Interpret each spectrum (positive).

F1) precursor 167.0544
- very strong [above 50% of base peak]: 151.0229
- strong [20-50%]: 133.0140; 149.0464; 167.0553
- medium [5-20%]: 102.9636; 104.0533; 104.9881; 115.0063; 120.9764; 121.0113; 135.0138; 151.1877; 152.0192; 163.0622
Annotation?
Best ion formula, uncertain: C6H7N4O2+. A better scan would help confirm this. RT 3.1 min.
Ranked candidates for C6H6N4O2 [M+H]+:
  15% 1-Methylxanthine, Cn1c(=O)[nH]c2nc[nH]c2c1=O
  85% other
Peaks:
  167.0553: precursor
  151.0229: C5H3N4O2+

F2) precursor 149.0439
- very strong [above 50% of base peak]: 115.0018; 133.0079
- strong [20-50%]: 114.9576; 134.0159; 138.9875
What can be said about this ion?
Best ion formula, uncertain: C4H6N4NaO+. A better scan would help confirm this. Some main peaks are unassigned, so the spectrum may be mixed. RT 3.1 min.

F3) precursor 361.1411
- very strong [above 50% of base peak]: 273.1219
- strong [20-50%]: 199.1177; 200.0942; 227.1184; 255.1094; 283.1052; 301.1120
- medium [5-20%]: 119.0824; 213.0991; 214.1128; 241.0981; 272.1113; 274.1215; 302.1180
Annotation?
Likely formula C18H20N2O6 ([M+H]+, ion C18H21N2O6+). RT 3.1 min.
Peaks:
  283.1052: C16H15N2O3+
  273.1219: C15H17N2O3+
  272.1113: C12H18NO6+
  255.1094: C15H15N2O2+
  227.1184: C14H15N2O+
  213.0991: C13H13N2O+

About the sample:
Source given for the study: animalia
MS platform: maXis
Preparation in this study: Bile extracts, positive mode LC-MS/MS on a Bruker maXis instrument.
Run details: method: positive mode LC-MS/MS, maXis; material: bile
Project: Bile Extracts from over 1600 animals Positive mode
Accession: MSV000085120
